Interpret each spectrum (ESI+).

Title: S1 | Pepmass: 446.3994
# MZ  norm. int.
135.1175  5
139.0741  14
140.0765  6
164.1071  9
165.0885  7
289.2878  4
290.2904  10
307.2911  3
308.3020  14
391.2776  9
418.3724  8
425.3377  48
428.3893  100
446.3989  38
Ion formula probably C29H52NO2+. This scan alone may not settle the call. RT = 306 s.
Peak assignments: 135.1175 C10H15+; 139.0741 C8H11O2+; 164.1071 C10H14NO+; 428.3893 C29H50NO+; 446.3989 C29H52NO2+ (precursor)

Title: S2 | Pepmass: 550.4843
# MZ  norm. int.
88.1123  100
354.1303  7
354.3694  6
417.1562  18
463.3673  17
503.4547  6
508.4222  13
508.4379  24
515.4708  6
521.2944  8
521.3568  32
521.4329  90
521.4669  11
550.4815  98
Mass differences fit C3H6 to 508.4379. Fragments with one fitting formula: 88.1123 C5H14N+. No formula scored well. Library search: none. RT = 305 s

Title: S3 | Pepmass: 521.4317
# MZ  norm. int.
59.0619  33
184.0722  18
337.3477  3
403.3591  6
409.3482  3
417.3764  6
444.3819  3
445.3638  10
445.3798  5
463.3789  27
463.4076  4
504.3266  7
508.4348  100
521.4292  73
Ion formula probably C31H57N2O4+. This ion alone may not settle the call. RT = 305 s

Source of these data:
Organism or sample type: Mus musculus
Treatment: maternal Western high-fat diet, no BPA
Time: 10 months
Material: plasma
Study: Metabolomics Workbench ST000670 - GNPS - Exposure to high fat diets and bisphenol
